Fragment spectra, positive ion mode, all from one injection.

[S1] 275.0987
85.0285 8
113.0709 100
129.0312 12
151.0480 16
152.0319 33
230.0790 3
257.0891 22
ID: Mass differences fit H2O to 257.0891. Tentative formulas, best first: C9H15N4O6+, score 0.80. The first would be C9H14N4O6 as [M+H]+. Under C9H15N4O6+: assigned ions: 113.0709 C5H9N2O+, 85.0285 C4H5O2+. Retention time: 0.6 min.

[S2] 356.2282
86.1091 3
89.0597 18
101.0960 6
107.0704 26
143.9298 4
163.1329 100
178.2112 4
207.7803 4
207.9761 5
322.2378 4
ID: Best ion formula, uncertain: C15H34NO8+. Estimated probability 0.70. Retention time: 2.2 min.
Annotated peaks: 89.0597 C4H9O2+ | 101.0960 C6H13O+ | 107.0704 C4H11O3+ | 163.1329 C8H19O3+

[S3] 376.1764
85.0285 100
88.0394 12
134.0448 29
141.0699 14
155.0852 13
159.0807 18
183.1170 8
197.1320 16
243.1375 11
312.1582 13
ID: Best ion formula, uncertain: C20H26NO6+. Estimated probability 0.69. Retention time: 3.6 min.
Annotated peaks: 85.0285 C4H5O2+ | 88.0394 C3H6NO2+ | 134.0448 C4H8NO4+ | 141.0699 C11H9+ | 155.0852 C12H11+ | 159.0807 C11H11O+ | 183.1170 C14H15+ | 197.1320 C15H17+ | 243.1375 C16H19O2+
Chance of each structure for C20H25NO6 [M+H]+: CC(=O)C=Cc1ccccc1CCCCCC(=O)NC(CC(=O)O)C(=O)O (in silico) 0.15 | not listed 0.85

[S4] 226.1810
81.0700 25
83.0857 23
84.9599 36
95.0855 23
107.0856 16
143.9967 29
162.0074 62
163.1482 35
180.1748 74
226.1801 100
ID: Best ion formula, uncertain: C13H24NO2+. Estimated probability 0.80. Retention time: 3.7 min.
Annotated peaks: 81.0700 C6H9+ | 83.0857 C6H11+ | 95.0855 C7H11+ | 107.0856 C8H11+ | 163.1482 C12H19+ (CH5NO2 lost) | 180.1748 C12H22N+ (CH2O2 lost) | 226.1801 precursor

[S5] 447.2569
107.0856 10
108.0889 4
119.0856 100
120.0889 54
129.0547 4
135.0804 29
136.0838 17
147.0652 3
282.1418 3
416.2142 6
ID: Best ion formula, uncertain: C25H36NO6+. What was isolated is the M+1 isotope of that ion. Estimated probability 0.78. Retention time: 4.8 min.

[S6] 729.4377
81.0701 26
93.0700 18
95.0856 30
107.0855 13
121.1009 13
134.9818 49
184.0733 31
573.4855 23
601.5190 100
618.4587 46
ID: By mass alone: 121.1009 C9H13+, 107.0855 C8H11+, 95.0856 C7H11+, 93.0700 C7H9+, 81.0701 C6H9+. Retention time: 5.2 min.

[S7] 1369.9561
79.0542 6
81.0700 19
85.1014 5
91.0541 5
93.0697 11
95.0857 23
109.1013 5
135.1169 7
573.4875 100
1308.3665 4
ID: Best ion formula, uncertain: C76H139O16P2+. Some main peaks are unassigned, so the spectrum may be mixed. Retention time: 6.9 min.

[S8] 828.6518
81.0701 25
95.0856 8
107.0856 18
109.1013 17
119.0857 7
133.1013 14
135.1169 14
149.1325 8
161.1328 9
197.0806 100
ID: Best ion formula, uncertain: C54H86NO5+. Estimated probability 0.74. Retention time: 7.3 min.
Annotated peaks: 81.0701 C6H9+ | 95.0856 C7H11+ | 107.0856 C8H11+ | 109.1013 C8H13+ | 119.0857 C9H11+ | 133.1013 C10H13+ | 135.1169 C10H15+ | 149.1325 C11H17+ | 161.1328 C12H17+ | 197.0806 C10H13O4+

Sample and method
Organism or sample type: Cucumis melo
Mass spectrometer: Q Exactive
Sample: material: root, end section; time: 5 days
Dataset: bacterized roots
Tags: Bacterized melon roots
